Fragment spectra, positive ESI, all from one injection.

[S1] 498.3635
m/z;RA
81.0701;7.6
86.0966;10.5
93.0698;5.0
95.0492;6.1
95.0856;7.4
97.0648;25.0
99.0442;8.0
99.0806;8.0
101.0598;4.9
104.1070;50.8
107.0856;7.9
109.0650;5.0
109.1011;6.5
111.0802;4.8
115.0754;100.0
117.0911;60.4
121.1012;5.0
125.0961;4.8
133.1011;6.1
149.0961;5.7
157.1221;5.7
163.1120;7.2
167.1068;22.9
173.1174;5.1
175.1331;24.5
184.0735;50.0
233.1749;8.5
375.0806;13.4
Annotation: Ranked ion formulas (unconfirmed): C24H52NO9+ (96% of fragment height). If C24H52NO9+: assigned ions: 233.1749 C12H25O4+, 175.1331 C9H19O3+, 173.1174 C9H17O3+, 167.1068 C10H15O2+, 163.1120 C11H15O+, 157.1221 C9H17O2+, 149.0961 C10H13O+, 133.1011 C10H13+, 125.0961 C8H13O+, 117.0911 C6H13O2+, 115.0754 C6H11O2+, 111.0802 C7H11O+, 109.1011 C8H13+, 109.0650 C7H9O+, 107.0856 C8H11+, 101.0598 C5H9O2+, 99.0806 C6H11O+, 99.0442 C5H7O2+, 97.0648 C6H9O+, 95.0856 C7H11+, 95.0492 C6H7O+, 93.0698 C7H9+, 81.0701 C6H9+. RT = 491 s

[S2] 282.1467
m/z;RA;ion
79.0544;2.3;
81.0337;7.7;C5H5O+
81.0701;6.0;C6H9+
91.0542;2.8;
93.0699;2.8;
95.0491;4.0;C6H7O+ loss of C7H18KNO2
95.0855;2.6;
99.0804;5.5;C6H11O+ loss of C7H14KNO2
105.0699;3.6;
107.0855;2.1;
109.1012;6.1;C8H13+ loss of C5H12KNO3
119.0856;2.0;
123.1168;4.5;C9H15+ loss of C4H10KNO3
127.0390;10.0;C6H7O3+ loss of C7H18KN
133.1012;19.5;C10H13+ loss of C3H12KNO3
147.1168;6.7;C11H15+ loss of C2H10KNO3
151.1118;19.1;C10H15O+ loss of C3H10KNO2
165.1275;40.8;C11H17O+ loss of C2H8KNO2
169.1223;42.7;C10H17O2+ loss of C3H8KNO
175.1117;4.5;C12H15O+ loss of CH10KNO2
187.0884;5.0;C11H16K+ loss of C2H9NO3
193.1223;16.6;C12H17O2+ loss of CH8KNO
201.1041;2.1;
205.0991;14.0;C11H18KO+ loss of C2H7NO2
211.1329;100.0;C12H19O3+ loss of CH6KN
229.0991;19.0;C13H18KO+ loss of 2 H2O + NH3
247.1099;16.3;C13H20KO2+ loss of H2O + NH3
265.1202;7.7;C13H22KO3+ loss of NH3
Annotation: Ion formula probably C13H25KNO3+. Another ion of the same compound would help confirm this. RT = 487 s

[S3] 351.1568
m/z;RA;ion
81.0701;65.0;C6H9+
93.0700;30.4;C7H9+
95.0856;72.0;C7H11+
97.0648;27.7;C6H9O+
105.0700;29.7;C8H9+
107.0856;32.0;C8H11+
109.0649;58.2;C7H9O+
109.1013;52.7;C8H13+
111.0441;28.3;C6H7O2+
119.0855;39.5;C9H11+
121.0649;33.1;C8H9O+
123.0805;56.0;C8H11O+
133.1012;37.2;C10H13+
145.1012;28.2;C11H13+
169.1009;29.0;C13H13+ loss of C4H15KO5
171.1167;32.4;C13H15+ loss of C4H13KO5
175.1118;57.7;C12H15O+ loss of C5H13KO4
187.1118;51.2;C13H15O+ loss of C4H13KO4
189.1638;40.6;C14H21+ loss of C3H7KO5
199.1121;30.0;C14H15O+ loss of C3H13KO4
205.1224;40.1;C13H17O2+ loss of C4H11KO3
215.1071;33.1;C14H15O2+ loss of C3H13KO3
217.1225;43.2;C14H17O2+ loss of C3H11KO3
221.1537;41.6;C14H21O2+ loss of C3H7KO3
233.1173;99.0;C14H17O3+ loss of C3H11KO2
235.1329;100.0;C14H19O3+ loss of C3H9KO2
249.1487;39.8;C15H21O3+ loss of C2H7KO2
251.1271;36.6;C14H19O4+ loss of C3H9KO
Annotation: Ion formula probably C17H28KO5+. Another ion of the same compound would help confirm this. RT = 483 s

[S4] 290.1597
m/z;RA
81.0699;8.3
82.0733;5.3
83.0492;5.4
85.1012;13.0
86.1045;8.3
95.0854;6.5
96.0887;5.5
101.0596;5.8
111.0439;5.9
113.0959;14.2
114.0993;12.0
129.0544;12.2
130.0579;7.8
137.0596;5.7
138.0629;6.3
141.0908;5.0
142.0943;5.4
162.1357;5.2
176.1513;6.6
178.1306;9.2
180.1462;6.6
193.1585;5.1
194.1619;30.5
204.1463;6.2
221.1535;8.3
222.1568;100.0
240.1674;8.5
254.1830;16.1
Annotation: Ion formula C13H24NO6+; adduct and structure open. This scan alone may not settle the call. Much of the strong signal is not assigned to this ion. RT = 488 s

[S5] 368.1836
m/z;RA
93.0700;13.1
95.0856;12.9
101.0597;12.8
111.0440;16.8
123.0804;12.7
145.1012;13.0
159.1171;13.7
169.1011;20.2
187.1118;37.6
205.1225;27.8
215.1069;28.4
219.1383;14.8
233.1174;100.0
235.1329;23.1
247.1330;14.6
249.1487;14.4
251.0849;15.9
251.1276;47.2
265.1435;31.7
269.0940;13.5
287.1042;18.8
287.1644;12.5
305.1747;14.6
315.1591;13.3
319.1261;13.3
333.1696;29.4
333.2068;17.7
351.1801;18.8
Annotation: Reads as calcium adduct ion (CaC14H31N3O4Na+). RT = 484 s

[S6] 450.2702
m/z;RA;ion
81.0700;3.3;
89.0598;3.9;
93.0103;13.6;
93.0699;3.3;
95.0073;4.7;
95.0856;4.8;C7H11+
99.0441;4.4;C5H7O2+
107.0856;3.2;
109.1012;3.3;
115.0754;7.2;C6H11O2+
121.1012;4.1;
129.0182;9.7;C5H5O4+
133.0860;3.4;
133.1011;4.4;C10H13+
137.0364;6.7;
137.0596;3.9;
151.1119;4.5;C10H15O+
163.1118;100.0;C11H15O+
165.1275;3.5;
185.0808;5.0;C9H13O4+
205.1224;43.7;C13H17O2+
223.1326;12.6;C13H19O3+
249.1485;8.5;
295.1536;9.4;
323.1043;3.4;
355.2119;83.6;C19H31O6+ loss of C2H9NO3
383.2068;33.7;C20H31O7+ loss of CH9NO2
433.0537;3.1;
Annotation: C21H40NO9+; most likely C21H36O9 as [M+NH4]+. No structure assigned. This scan alone may not settle the call. RT = 492 s

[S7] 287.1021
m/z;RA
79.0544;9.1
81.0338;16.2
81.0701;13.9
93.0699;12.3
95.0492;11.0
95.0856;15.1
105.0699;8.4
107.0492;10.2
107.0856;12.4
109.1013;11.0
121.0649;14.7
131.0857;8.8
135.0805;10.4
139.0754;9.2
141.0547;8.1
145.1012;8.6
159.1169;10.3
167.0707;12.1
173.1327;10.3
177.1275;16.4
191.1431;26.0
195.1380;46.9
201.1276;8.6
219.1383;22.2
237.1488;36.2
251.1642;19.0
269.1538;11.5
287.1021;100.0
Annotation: By mass alone: 167.0707 C9H11O3+, 145.1012 C11H13+, 141.0547 C7H9O3+, 139.0754 C8H11O2+, 135.0805 C9H11O+, 131.0857 C10H11+, 121.0649 C8H9O+, 109.1013 C8H13+, 107.0856 C8H11+, 107.0492 C7H7O+, 105.0699 C8H9+, 95.0856 C7H11+, 95.0492 C6H7O+, 93.0699 C7H9+, 81.0701 C6H9+, 81.0338 C5H5O+, 79.0544 C6H7+. RT = 489 s

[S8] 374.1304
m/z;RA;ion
102.9849;42.2;C3H3O2S+
105.0005;6.1;C3H5O2S+
107.0162;17.8;C3H7O2S+
119.0162;5.0;C4H7O2S+
130.9797;1.4;
135.0111;22.1;C4H7O3S+
148.9905;6.5;C4H5O4S+
163.0061;100.0;C5H7O4S+
244.9786;31.2;C5H9O7S2+ loss of C8H19N
Annotation: Ion formula probably C13H28NO7S2+. RT = 507 s.
Candidates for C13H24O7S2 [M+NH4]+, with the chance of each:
COC(=O)CSC(C(=O)OC(C)(C)C)S(=O)(=O)OC(C)(C)C (in silico): 10%
something else: 90%

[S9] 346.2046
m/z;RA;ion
81.0701;6.0;C6H9+
85.1013;21.5;C6H13+
95.0855;9.7;C7H11+
117.0698;9.6;C9H9+
131.0855;15.7;C10H11+
145.1012;13.2;C11H13+
149.0420;6.1;C9H9S+ loss of C8H23NO4
151.0212;10.1;C8H7OS+ loss of C9H25NO3
153.0005;6.8;C7H5O2S+ loss of C10H27NO2
159.1170;10.2;C12H15+ loss of C5H17NO4S
165.0368;6.6;C9H9OS+ loss of C8H23NO3
171.0110;62.0;C7H7O3S+ loss of C10H25NO
173.1326;7.0;C13H17+ loss of C4H15NO4S
185.0267;100.0;C8H9O3S+ loss of C9H23NO
195.0475;14.1;
197.1324;5.6;C15H17+ loss of C2H15NO4S
198.1403;44.3;C15H18+•
199.0423;60.0;
209.0632;10.2;
213.0580;43.7;
223.0784;5.2;
227.0737;21.8;
241.0893;20.3;
255.1050;18.0;
269.1204;5.8;C14H21O3S+ loss of C3H11NO
279.1049;18.1;
297.1152;11.4;
315.1261;42.5;
Annotation: Ion formula probably C17H32NO4S+. RT = 485 s

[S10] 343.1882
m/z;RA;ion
81.0701;6.2;C6H9+
83.0857;45.0;C6H11+
89.0599;12.5;C4H9O2+
93.0701;4.7;C7H9+
95.0856;10.0;C7H11+
98.9843;100.0;H4O4P+
101.0962;37.9;C6H13O+
105.0700;4.6;C8H9+
107.0856;6.8;C8H11+
109.0650;5.5;C7H9O+
109.1012;7.8;C8H13+
119.0856;6.8;C9H11+
121.1012;5.7;
123.0804;4.5;C8H11O+
125.0000;34.2;C2H6O4P+
133.1012;5.4;C10H13+
143.0105;86.6;C2H8O5P+
145.1016;4.8;C11H13+ loss of C3H19O7P
149.0963;4.7;C10H13O+ loss of C4H19O6P
169.0263;5.4;C4H10O5P+ loss of C10H22O2
185.0274;4.9;
187.0368;8.1;C4H12O6P+ loss of C10H20O
199.0442;6.5;
199.0730;28.7;C6H16O5P+ loss of C8H16O2
231.1746;7.1;
243.0994;93.4;C8H20O6P+ loss of C6H12O
325.2146;6.1;
343.1892;17.9;C14H32O7P+ precursor
Annotation: [M+H]+ of C14H31O7P; best candidate, uncertain: bis(2-butoxyethyl) 2-hydroxyethyl phosphate, CCCCOCCOP(=O)(OCCO)OCCOCCCC. RT = 500 s.
Candidates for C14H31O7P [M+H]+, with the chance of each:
bis(2-butoxyethyl) 2-hydroxyethyl phosphate, CCCCOCCOP(=O)(OCCO)OCCOCCCC: 61%
CCCCOCCOCCOP(=O)(O)OCCOCCCC (in silico): 5%
something else: 34%

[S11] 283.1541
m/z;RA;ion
81.0700;18.2;C6H9+
93.0700;18.4;C7H9+ loss of C8H14O5
95.0855;21.7;C7H11+ loss of C8H12O5
98.9842;100.0;
107.0856;18.6;C8H11+ loss of C7H12O5
109.1012;19.3;C8H13+ loss of C7H10O5
119.0856;22.7;C9H11+ loss of C6H12O5
121.0648;18.1;C8H9O+ loss of C7H14O4
121.1012;22.0;
137.0961;23.6;C9H13O+ loss of C6H10O4
139.0756;16.5;C8H11O2+ loss of C7H12O3
143.0106;39.9;
145.1012;20.1;C11H13+ loss of C4H10O5
159.1170;45.0;C12H15+ loss of C3H8O5
161.1325;17.7;C12H17+ loss of C3H6O5
163.1120;16.6;C11H15O+ loss of C4H8O4
177.1275;24.5;C12H17O+ loss of C3H6O4
187.1118;32.9;C13H15O+ loss of C2H8O4
189.1275;17.8;C13H17O+ loss of C2H6O4
191.1069;19.9;C12H15O2+ loss of C3H8O3
205.1224;87.3;C13H17O2+ loss of C2H6O3
223.1315;17.8;
233.1174;44.5;C14H17O3+ loss of CH6O2
233.1539;32.5;
237.1482;47.7;C14H21O3+ loss of CH2O2
247.1696;22.3;
251.1279;22.7;C14H19O4+ loss of CH4O
265.1802;25.0;
Annotation: C15H23O5+; most likely C15H22O5 as [M+H]+. No structure assigned. RT = 503 s.
Candidates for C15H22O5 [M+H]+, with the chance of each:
artemisinin, CC1CCC2C(C)C(=O)OC3OC4(C)CCC1C32OO4: 16%
something else: 84%

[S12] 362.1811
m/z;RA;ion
81.0700;2.2;
83.0858;1.7;
87.0442;18.2;C4H7O2+
93.0699;1.7;
95.0855;2.0;
97.0649;1.7;
97.1012;2.3;
107.0856;2.2;
109.1013;2.1;
115.0754;17.6;C6H11O2+
120.0557;5.4;
125.0598;2.2;
125.0962;3.7;
143.0704;2.5;
143.1067;1.5;
149.0959;1.5;
153.0913;1.5;
155.0704;100.0;C8H11O3+
157.1222;2.3;
173.0811;10.8;C8H13O4+ loss of C8H15NO4
239.1638;1.6;
241.1070;9.8;C12H17O5+ loss of C4H11NO3
259.1177;19.4;C12H19O6+ loss of C4H9NO2
262.1187;6.2;
291.1953;2.7;
309.2078;1.8;
327.1592;2.2;
345.1547;23.2;C16H25O8+ loss of NH3
Annotation: [M+NH4]+ of C16H24O8; best candidate, uncertain: CC1CC(=O)OC(C)CC(=O)OC(C)CC(=O)OC(C)CC(=O)O1. RT = 496 s.
Candidates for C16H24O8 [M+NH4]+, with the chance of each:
CC1CC(=O)OC(C)CC(=O)OC(C)CC(=O)OC(C)CC(=O)O1: 52%
something else: 48%

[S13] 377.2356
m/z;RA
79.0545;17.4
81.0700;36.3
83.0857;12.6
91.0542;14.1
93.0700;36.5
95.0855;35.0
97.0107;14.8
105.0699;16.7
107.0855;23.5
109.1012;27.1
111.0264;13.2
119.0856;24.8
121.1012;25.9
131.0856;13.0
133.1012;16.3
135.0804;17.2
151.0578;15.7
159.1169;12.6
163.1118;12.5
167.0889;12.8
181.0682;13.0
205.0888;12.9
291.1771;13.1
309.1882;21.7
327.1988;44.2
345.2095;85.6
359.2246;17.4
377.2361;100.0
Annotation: Ranked ion formulas (unconfirmed): C19H37O5S+ (100% of fragment height). The first would be C19H36O5S as [M+H]+. If C19H37O5S+: peaks explained: 359.2246 C19H35O4S+, 345.2095 C18H33O4S+, 327.1988 C18H31O3S+, 309.1882 C18H29O2S+, 291.1771 C18H27OS+, 205.0888 C9H17O3S+, 181.0682 C10H13OS+, 167.0889 C10H15S+, 163.1118 C11H15O+, 159.1169 C12H15+, 151.0578 C9H11S+, 135.0804 C9H11O+, 133.1012 C10H13+, 131.0856 C10H11+, 119.0856 C9H11+, 111.0264 C6H7S+, 109.1012 C8H13+, 107.0855 C8H11+, 105.0699 C8H9+, 97.0107 C5H5S+, 95.0855 C7H11+, 93.0700 C7H9+, 91.0542 C7H7+, 83.0857 C6H11+, 81.0700 C6H9+, 79.0545 C6H7+. Precursor loses H2O to 359.2246, CH4O to 345.2095. RT = 503 s

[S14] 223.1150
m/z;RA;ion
81.0701;7.2;C6H9+ loss of C7H10OS
93.0699;8.1;C7H9+ loss of C6H10OS
95.0855;7.4;C7H11+ loss of C6H8OS
107.0855;14.6;C8H11+ loss of C5H8OS
109.1012;34.2;C8H13+ loss of C5H6OS
119.0855;6.6;C9H11+ loss of C4H8OS
121.0648;5.7;C8H9O+ loss of C5H10S
121.1012;11.8;
135.1167;7.5;C10H15+ loss of C3H4OS
145.1012;8.5;C11H13+ loss of C2H6OS
149.0234;39.2;
149.0598;6.7;
149.0962;6.0;C10H13O+ loss of C3H6S
151.0576;17.7;C9H11S+ loss of C4H8O
157.1013;8.9;C12H13+ loss of CH6OS
159.1169;6.3;C12H15+ loss of CH4OS
162.0499;6.8;
163.0577;100.0;C10H11S+ loss of C3H8O
163.1117;20.2;C11H15O+ loss of C2H4S
167.0704;12.7;
172.1247;42.5;C13H16+•
176.0654;11.8;C11H12S+•
177.0733;61.7;C11H13S+ loss of C2H6O
177.1272;9.4;C12H17O+ loss of CH2S
205.1045;17.6;C13H17S+ loss of H2O
205.1227;11.5;
205.1585;6.0;
223.1151;54.5;C13H19OS+ precursor
Annotation: C13H19OS+; most likely C13H18OS as [M+H]+. No structure assigned. This scan alone may not settle the call. RT = 481 s

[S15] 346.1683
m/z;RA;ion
85.1013;24.1;C6H13+
95.0855;12.9;C7H11+
109.0648;15.9;C7H9O+
117.0699;10.4;C9H9+
131.0856;17.2;C10H11+
145.1013;15.9;C11H13+
151.0212;10.0;C8H7OS+ loss of C8H21NO4
155.1066;12.4;C9H15O2+ loss of C7H13NO3S
159.1169;13.1;C12H15+ loss of C4H13NO5S
171.0110;56.5;C7H7O3S+ loss of C9H21NO2
185.0267;100.0;C8H9O3S+ loss of C8H19NO2
193.1588;11.5;C13H21O+ loss of C3H7NO4S
195.0475;17.1;
197.1326;10.3;C15H17+ loss of CH11NO5S
198.1403;65.2;C15H18+•
199.0423;62.4;C9H11O3S+ loss of C7H17NO2
209.0631;12.3;
211.1693;14.7;C13H23O2+ loss of C3H5NO3S
213.0580;48.9;C10H13O3S+ loss of C6H15NO2
227.0737;26.8;C11H15O3S+ loss of C5H13NO2
241.0893;25.0;C12H17O3S+ loss of C4H11NO2
255.1049;22.5;C13H19O3S+ loss of C3H9NO2
261.1848;10.5;
279.1050;31.5;C15H19O3S+ loss of CH9NO2
279.1954;41.6;
293.2103;9.8;
297.1154;22.7;C15H21O4S+ loss of CH7NO
315.1261;42.2;C15H23O5S+ loss of CH5N
Annotation: Ion formula probably C16H28NO5S+. RT = 487 s

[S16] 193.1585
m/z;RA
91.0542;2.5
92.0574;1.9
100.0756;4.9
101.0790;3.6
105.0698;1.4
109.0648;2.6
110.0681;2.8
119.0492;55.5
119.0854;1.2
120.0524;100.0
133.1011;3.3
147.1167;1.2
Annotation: Ion formula probably C13H21O+. This scan alone may not settle the call. Much of the strong signal is not assigned to this ion. RT = 487 s

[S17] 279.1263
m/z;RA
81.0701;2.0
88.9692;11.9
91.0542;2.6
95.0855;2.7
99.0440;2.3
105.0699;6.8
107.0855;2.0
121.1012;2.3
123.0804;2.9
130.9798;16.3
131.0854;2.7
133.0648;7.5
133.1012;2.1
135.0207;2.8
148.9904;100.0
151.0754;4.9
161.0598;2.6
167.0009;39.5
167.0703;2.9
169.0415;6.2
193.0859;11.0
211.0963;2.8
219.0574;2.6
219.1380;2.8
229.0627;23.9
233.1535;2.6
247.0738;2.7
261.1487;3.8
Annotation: Ranked ion formulas (unconfirmed): C12H23O5S+ (76% of fragment height). By mass alone: 105.0699 C8H9+. RT = 505 s

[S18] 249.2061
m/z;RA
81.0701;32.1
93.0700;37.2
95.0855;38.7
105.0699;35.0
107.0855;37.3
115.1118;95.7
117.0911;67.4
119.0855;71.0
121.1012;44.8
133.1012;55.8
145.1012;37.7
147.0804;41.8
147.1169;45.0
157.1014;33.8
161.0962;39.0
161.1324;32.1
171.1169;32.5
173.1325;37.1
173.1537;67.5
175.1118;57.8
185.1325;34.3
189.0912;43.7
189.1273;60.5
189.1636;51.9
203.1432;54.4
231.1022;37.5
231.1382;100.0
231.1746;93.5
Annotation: C13H29O4+; most likely C13H28O4 as [M+H]+. No structure assigned. RT = 496 s

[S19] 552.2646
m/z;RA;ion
81.0701;2.1;
87.0442;40.0;C4H7O2+
89.0598;3.1;
93.0699;2.5;
95.0492;2.3;
95.0856;2.8;
99.0441;3.0;
105.0548;7.8;C4H9O3+
105.0698;2.7;
107.0855;2.8;
109.0649;2.3;
119.0856;2.2;
121.1012;2.4;
123.0806;2.1;
125.0963;1.9;
133.1016;2.1;
135.0806;2.2;
155.0704;100.0;C8H11O3+
158.1542;1.9;
173.0811;23.7;C8H13O4+
191.0915;12.3;C8H15O5+
221.1537;2.1;
241.1070;9.3;C12H17O5+
259.1178;29.2;C12H19O6+
277.1283;8.6;C12H21O7+
345.1548;11.2;C16H25O8+
363.1646;6.3;C16H27O9+ loss of C8H15NO4
431.1926;2.0;
Annotation: Likely CC(O)CC(=O)OC(C)CC(=O)OC(C)CC(=O)OC(C)CC(=O)OC(C)CC(=O)OC(C)CC(=O)O (C24H38O13, [M+NH4]+). Likely class: Carboxylic acids and derivatives. RT = 493 s.
Candidates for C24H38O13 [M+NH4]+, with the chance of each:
CC(O)CC(=O)OC(C)CC(=O)OC(C)CC(=O)OC(C)CC(=O)OC(C)CC(=O)OC(C)CC(=O)O: 75%
something else: 25%

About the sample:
Source given for the study: environmental samples
Acquired on: Q Exactive
Study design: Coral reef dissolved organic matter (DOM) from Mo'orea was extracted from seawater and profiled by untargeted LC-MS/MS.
Method: Q Exactive LC-MS/MS, PPL extract
Material: seawater DOM (PPL extract)
Setting: coral reef, Mo'orea
Title: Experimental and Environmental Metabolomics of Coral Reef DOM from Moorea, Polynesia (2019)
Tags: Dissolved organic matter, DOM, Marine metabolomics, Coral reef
